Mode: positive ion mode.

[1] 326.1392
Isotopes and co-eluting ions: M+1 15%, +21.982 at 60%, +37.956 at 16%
55.0551: 32 / 67.0551: 48 <C5H7+> / 69.0707: 56 <C5H9+> / 81.0706: 89 <C6H9+> / 86.0608: 35
86.0971: 98 <C5H12N+> / 93.0375: 75 / 95.0859: 41 <C7H11+> / 145.0499: 58 <C6H9O4+ loss of C13H11N> / 165.0701: 60 <C13H9+ loss of C6H11NO4>
178.0779: 539 <C14H10+•> / 179.0859: 1000 <C14H11+ loss of C5H9NO4> / 180.0891: 196 / 304.8830: 75
Interpretation: Ion formula probably C19H20NO4+. Likely class: Fluorenes. Eluted at 10.1 min. Energy setting: 55.

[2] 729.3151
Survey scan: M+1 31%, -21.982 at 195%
56.9656: 56 / 86.0971: 57 <C5H12N+> / 121.0653: 44 <C8H9O+> / 165.0706: 39 / 178.0779: 532 <C14H10+•>
179.0859: 1000 <C14H11+> / 180.0893: 137 / 189.0438: 81 <C11H6N2Na+> / 207.0545: 38 / 241.0536: 112
253.0536: 55 / 255.0334: 31 / 255.0866: 52 <C12H15O6+> / 271.0648: 66 / 273.0436: 147
280.0825: 34
Interpretation: Ion formula probably C42H46N2NaO8+. Another ion of the same compound would help confirm this. Eluted at 9.9 min. Energy setting: 55.

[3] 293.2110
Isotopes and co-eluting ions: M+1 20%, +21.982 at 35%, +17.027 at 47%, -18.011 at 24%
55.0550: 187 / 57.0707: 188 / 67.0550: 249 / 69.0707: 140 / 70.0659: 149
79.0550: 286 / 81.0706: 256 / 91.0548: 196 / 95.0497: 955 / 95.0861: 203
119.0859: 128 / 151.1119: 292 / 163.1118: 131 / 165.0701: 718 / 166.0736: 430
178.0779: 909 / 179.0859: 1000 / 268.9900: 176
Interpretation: Fragments with one fitting formula: 119.0859 C9H11+, 95.0861 C7H11+, 95.0497 C6H7O+, 91.0548 C7H7+, 81.0706 C6H9+, 79.0550 C6H7+, 70.0659 C4H8N+, 69.0707 C5H9+, 67.0550 C5H7+. No confident formula. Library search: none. Eluted at 10.2 min. Energy setting: 55.

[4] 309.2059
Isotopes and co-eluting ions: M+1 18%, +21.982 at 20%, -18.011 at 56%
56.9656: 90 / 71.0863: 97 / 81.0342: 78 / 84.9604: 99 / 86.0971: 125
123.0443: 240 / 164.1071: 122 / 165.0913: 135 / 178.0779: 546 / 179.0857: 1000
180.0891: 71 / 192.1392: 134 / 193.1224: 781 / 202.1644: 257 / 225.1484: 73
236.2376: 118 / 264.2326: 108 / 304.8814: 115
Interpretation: Fragments with one fitting formula: 123.0443 C7H7O2+, 86.0971 C5H12N+, 81.0342 C5H5O+, 71.0863 C5H11+. No confident formula. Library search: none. Eluted at 10.4 min. Energy setting: 55.

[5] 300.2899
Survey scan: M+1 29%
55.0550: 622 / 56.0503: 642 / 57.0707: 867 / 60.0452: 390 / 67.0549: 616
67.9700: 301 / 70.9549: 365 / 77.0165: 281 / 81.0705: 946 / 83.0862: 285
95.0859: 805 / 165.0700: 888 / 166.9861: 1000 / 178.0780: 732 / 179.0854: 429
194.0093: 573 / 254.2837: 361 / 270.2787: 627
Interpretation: Composition C18H38NO2+; not identified further. Eluted at 10.2 min. Energy setting: 55.

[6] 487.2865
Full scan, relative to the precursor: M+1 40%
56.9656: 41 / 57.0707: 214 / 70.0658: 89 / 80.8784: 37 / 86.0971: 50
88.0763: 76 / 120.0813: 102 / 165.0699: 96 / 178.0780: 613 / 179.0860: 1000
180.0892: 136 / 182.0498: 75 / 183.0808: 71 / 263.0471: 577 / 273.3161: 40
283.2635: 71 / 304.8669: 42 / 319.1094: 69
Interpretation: Fragments with one fitting formula: 120.0813 C8H10N+, 88.0763 C4H10NO+, 86.0971 C5H12N+, 70.0658 C4H8N+. No confident formula. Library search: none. Eluted at 10.0 min. Energy setting: 55.

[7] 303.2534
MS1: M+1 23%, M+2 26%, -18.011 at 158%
55.0551: 219 <C4H7+> / 57.0707: 703 <C4H9+> / 60.9025: 103 / 62.0608: 444 / 67.0550: 208 <C5H7+>
69.0706: 288 <C5H9+> / 70.0294: 95 / 71.0863: 364 <C5H11+> / 79.0550: 97 <C6H7+> / 81.0705: 326 <C6H9+>
83.0862: 97 <C6H11+> / 85.1017: 108 <C6H13+> / 95.0862: 386 <C7H11+> / 97.1017: 81 <C7H13+> / 145.0497: 110
165.0701: 1000 / 178.0777: 254 / 179.0863: 329
Interpretation: Ion C17H35O4+, likely [M+H]+ of C17H34O4; structure open. Eluted at 10.1 min. Energy setting: 55.

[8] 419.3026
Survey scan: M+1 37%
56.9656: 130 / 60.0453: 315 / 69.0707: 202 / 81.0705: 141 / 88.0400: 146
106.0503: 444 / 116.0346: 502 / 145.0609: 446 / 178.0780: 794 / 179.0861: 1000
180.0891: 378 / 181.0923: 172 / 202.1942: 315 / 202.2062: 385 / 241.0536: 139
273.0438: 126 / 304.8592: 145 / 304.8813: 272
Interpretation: Fragments with one fitting formula: 116.0346 C4H6NO3+, 106.0503 C3H8NO3+, 88.0400 C3H6NO2+, 81.0705 C6H9+, 69.0707 C5H9+. No confident formula. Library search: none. Eluted at 10.3 min. Energy setting: 55.

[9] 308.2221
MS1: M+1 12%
55.0551: 95 <C4H7+> / 67.0550: 45 <C5H7+> / 71.0863: 239 <C5H11+> / 79.0550: 75 <C6H7+> / 80.0502: 269 <C5H6N+>
81.0706: 81 <C6H9+> / 94.0657: 35 / 97.1017: 54 <C7H13+> / 99.0811: 54 <C6H11O+> / 107.0861: 71 <C8H11+>
122.0603: 186 <C7H8NO+ loss of C11H22O2> / 164.1072: 757 <C10H14NO+ loss of C8H16O2> / 174.1280: 56 <C12H16N+ loss of C6H14O3> / 178.0779: 149 / 178.1227: 51 <C11H16NO+ loss of C7H14O2>
179.0857: 128 / 192.1385: 1000 <C12H18NO+ loss of C6H12O2> / 193.1420: 47
Interpretation: Ion C18H30NO3+, likely [M+H]+ of C18H29NO3; structure open. Eluted at 10.2 min. Energy setting: 55.

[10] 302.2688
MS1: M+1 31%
55.0550: 235 <C4H7+> / 57.0707: 189 <C4H9+> / 60.0452: 186 <C2H6NO+> / 62.0609: 1000 <C2H8NO+> / 67.0550: 150 <C5H7+>
69.0707: 324 <C5H9+> / 70.0294: 143 <C3H4NO+> / 81.0705: 241 <C6H9+> / 83.0862: 201 <C6H11+> / 88.0399: 139 <C3H6NO2+>
95.0861: 150 <C7H11+> / 97.1014: 126 <C7H13+> / 107.0858: 142 <C8H11+ loss of C9H25NO3> / 121.1012: 116 <C9H13+ loss of C8H23NO3> / 137.9049: 108
165.0701: 977 / 178.0777: 271 / 179.0861: 448
Interpretation: Ion C17H36NO3+, likely [M+H]+ of C17H35NO3; structure open. Eluted at 9.9 min. Energy setting: 55.
Structure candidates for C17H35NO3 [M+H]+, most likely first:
  CCCCCCCCCCCCC(O)CC(=O)NCCO (in silico), p=0.12
  not listed, p=0.88

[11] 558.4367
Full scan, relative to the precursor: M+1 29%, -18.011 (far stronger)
56.9656: 189 / 57.0707: 204 <C4H9+> / 64.9248: 66 / 70.0659: 376 <C4H8N+> / 88.0763: 523 <C4H10NO+>
102.0919: 563 <C5H12NO+> / 120.0810: 74 <C8H10N+> / 130.0653: 100 <C9H8N+> / 171.0137: 117 / 178.0780: 614 <C14H10+•>
179.0860: 858 <C14H11+> / 180.0891: 163 / 241.0533: 130 / 256.2637: 1000 <C16H34NO+> / 257.2666: 115
273.0431: 216 / 274.0469: 86 / 304.8662: 88
Interpretation: Ion formula probably C31H60NO7+. Another ion of the same compound would help confirm this. Eluted at 10.4 min. Energy setting: 55.

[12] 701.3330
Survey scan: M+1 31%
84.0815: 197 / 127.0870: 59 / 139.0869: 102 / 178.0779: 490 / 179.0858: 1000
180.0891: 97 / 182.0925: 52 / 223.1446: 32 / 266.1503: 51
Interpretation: Tentative formulas, best first: C32H43F2N10O6+ 0.85. The first would be C32H42F2N10O6 as [M+H]+. Assuming C32H43F2N10O6+: assigned ions: 178.0779 C9H9FN3+, 139.0869 C7H11N2O+, 127.0870 C6H11N2O+, 84.0815 C5H10N+. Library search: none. Eluted at 10.1 min. Energy setting: 55.

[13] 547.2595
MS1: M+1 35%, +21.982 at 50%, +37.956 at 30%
86.0969: 56 <C5H12N+> / 120.0578: 36 / 122.0547: 82 / 178.0779: 537 <C14H10+•> / 179.0859: 1000 <C14H11+>
180.0892: 121 / 194.0496: 36 / 241.0536: 34
Interpretation: Ion formula probably C35H35N2O4+. Eluted at 10.3 min. Energy setting: 55.

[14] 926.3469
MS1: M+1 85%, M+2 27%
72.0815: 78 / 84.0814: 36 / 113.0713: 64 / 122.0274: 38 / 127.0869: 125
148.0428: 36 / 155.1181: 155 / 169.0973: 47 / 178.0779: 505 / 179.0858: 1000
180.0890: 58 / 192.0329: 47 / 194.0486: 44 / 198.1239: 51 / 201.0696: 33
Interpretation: Fragments with one fitting formula: 127.0869 C6H11N2O+, 113.0713 C5H9N2O+, 72.0815 C4H10N+. No confident formula. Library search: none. Eluted at 10.2 min. Energy setting: 55.

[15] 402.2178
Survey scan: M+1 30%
163.1231: 215 <C10H15N2+> / 178.0779: 430 <C14H10+•> / 179.0857: 1000 <C14H11+> / 180.0891: 55
Interpretation: Ion formula probably C25H28N3O2+. Likely class: Fluorenes. Eluted at 9.9 min. Energy setting: 55.

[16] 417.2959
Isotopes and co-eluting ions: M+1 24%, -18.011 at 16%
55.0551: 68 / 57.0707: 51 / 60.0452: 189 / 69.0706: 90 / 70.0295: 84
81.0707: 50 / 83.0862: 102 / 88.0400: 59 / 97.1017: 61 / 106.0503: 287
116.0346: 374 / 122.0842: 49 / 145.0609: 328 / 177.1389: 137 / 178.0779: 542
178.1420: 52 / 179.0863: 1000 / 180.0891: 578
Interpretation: Fragments with one fitting formula: 116.0346 C4H6NO3+, 106.0503 C3H8NO3+, 97.1017 C7H13+, 88.0400 C3H6NO2+, 83.0862 C6H11+, 70.0295 C3H4NO+, 69.0706 C5H9+. No confident formula. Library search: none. Eluted at 10.4 min. Energy setting: 55.

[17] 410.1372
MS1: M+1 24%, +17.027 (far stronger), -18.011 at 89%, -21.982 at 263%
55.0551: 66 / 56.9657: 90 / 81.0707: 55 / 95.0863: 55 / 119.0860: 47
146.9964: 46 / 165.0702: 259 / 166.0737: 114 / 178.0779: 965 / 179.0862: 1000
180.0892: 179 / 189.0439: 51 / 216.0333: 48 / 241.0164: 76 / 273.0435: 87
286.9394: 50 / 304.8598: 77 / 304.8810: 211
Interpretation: Fragments with one fitting formula: 95.0863 C7H11+, 81.0707 C6H9+. No confident formula. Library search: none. Eluted at 10.3 min. Energy setting: 55.

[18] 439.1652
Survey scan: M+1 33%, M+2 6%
129.0703: 31 / 130.0654: 63 <C9H8N+> / 144.0809: 218 <C10H10N+> / 154.0653: 52 <C11H8N+> / 156.0810: 87 <C11H10N+>
171.0918: 64 <C11H11N2+> / 178.0779: 546 <C14H10+•> / 179.0858: 1000 <C14H11+> / 180.0890: 81
Interpretation: [M+H]+ of C27H22N2O4; a weak lead is O=C(O)C1Cc2c([nH]c3ccccc23)CN1C(=O)OCC1c2ccccc2-c2ccccc21 or something close to it. Eluted at 10.3 min. Energy setting: 55.
Structure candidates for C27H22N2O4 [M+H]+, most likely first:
  O=C(O)C1Cc2c([nH]c3ccccc23)CN1C(=O)OCC1c2ccccc2-c2ccccc21, p=0.18
  O=C(O)C1c2[nH]c3ccccc3c2CCN1C(=O)OCC1c2ccccc2-c2ccccc21, p=0.09
  not listed, p=0.73

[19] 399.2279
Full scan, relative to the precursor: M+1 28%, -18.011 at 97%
56.9657: 193 / 57.0708: 83 <C4H9+> / 63.0631: 74 / 67.0550: 88 <C5H7+> / 71.0305: 75
74.0030: 87 / 81.0706: 183 <C6H9+> / 95.0860: 114 <C7H11+> / 119.0859: 109 <C9H11+> / 177.0082: 156
178.0777: 725 <C14H10+•> / 179.0861: 1000 <C14H11+> / 180.0891: 242 / 223.0127: 85 / 224.9923: 166
241.0148: 84 / 243.0036: 132 / 359.7644: 80
Interpretation: Ion formula probably C23H31N2O4+. Likely class: Fluorenes. Eluted at 10.1 min. Energy setting: 55.
Structure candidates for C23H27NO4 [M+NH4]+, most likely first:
  O=C(O)CCCCCCCNC(=O)OCC1c2ccccc2-c2ccccc21, p=0.20
  CC(C)CCCC(NC(=O)OCC1c2ccccc2-c2ccccc21)C(=O)O, p=0.14
  2-(9H-fluoren-9-ylmethoxycarbonylamino)octanoic acid, CCCCCCC(NC(=O)OCC1c2ccccc2-c2ccccc21)C(=O)O, p=0.07
  CC(C)CC(CNC(=O)OCC1c2ccccc2-c2ccccc21)CC(=O)O, p=0.03
  not listed, p=0.56

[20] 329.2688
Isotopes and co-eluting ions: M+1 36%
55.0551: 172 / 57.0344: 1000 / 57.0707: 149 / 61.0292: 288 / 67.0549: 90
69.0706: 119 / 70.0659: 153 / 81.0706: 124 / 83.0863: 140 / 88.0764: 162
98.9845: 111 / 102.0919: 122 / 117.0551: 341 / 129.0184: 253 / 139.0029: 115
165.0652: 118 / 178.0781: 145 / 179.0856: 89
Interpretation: Fragments with one fitting formula: 117.0551 C5H9O3+, 102.0919 C5H12NO+, 88.0764 C4H10NO+, 83.0863 C6H11+, 81.0706 C6H9+, 70.0659 C4H8N+, 69.0706 C5H9+, 67.0549 C5H7+. No confident formula. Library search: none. Eluted at 9.9 min. Energy setting: 55.

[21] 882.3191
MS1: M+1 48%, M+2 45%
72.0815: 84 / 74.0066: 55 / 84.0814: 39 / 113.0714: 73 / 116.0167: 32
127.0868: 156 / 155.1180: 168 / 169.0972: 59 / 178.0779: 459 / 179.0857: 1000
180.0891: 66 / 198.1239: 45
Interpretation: Fragments with one fitting formula: 127.0868 C6H11N2O+, 113.0714 C5H9N2O+, 72.0815 C4H10N+. No confident formula. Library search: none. Eluted at 10.2 min. Energy setting: 55.

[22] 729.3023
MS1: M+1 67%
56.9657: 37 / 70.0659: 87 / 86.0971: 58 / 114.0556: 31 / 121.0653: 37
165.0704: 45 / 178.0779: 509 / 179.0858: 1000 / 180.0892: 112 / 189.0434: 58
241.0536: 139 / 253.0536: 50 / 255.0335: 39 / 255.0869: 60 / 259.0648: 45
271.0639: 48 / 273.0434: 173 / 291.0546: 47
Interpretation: Fragments with one fitting formula: 86.0971 C5H12N+, 70.0659 C4H8N+. No confident formula. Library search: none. Eluted at 10.1 min. Energy setting: 55.

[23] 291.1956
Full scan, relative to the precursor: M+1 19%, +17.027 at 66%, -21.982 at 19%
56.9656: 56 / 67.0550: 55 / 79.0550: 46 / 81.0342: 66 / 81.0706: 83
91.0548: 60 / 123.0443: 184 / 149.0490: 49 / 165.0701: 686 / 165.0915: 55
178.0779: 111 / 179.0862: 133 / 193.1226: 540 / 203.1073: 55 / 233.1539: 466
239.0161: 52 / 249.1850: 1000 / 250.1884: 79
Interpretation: Ion C18H27O3+, likely [M+H]+ of C18H26O3; structure open. Eluted at 10.3 min. Energy setting: 55.

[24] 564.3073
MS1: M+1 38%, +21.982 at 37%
70.0659: 629 <C4H8N+> / 178.0779: 380 <C14H10+•> / 179.0858: 1000 <C14H11+> / 180.0889: 88
Interpretation: Ion formula probably C32H42N3O6+. Eluted at 10.2 min. Energy setting: 55.

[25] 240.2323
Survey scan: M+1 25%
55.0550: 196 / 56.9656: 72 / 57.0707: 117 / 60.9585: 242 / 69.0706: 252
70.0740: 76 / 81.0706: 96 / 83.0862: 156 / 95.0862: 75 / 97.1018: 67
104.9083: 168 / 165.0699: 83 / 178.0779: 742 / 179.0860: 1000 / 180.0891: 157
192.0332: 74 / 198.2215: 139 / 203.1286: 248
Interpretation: Composition C15H30NO+; not identified further. Another ion of the same compound would help confirm this. Much of the strong signal is not assigned to this ion. Eluted at 10.2 min. Energy setting: 55.

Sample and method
Organism: Bacteroides fragilis
Acquired on: Thermo Q-Exactive HF
Preparation in this study: Microbial cells quenched; polyamines Fmoc-derivatized and run on C18 LC-HRMS (positive); polar extracts (MTBE/water) run on ZIC-pHILIC, Q-Exactive HF, 24 h 13C-inulin incubation.
Material: microbial cells
Treatment: 13C-labelled inulin tracer
Time: 24 h
Strain: ATCC 25285
Method: Fmoc-derivatization-LC-HRMS
Data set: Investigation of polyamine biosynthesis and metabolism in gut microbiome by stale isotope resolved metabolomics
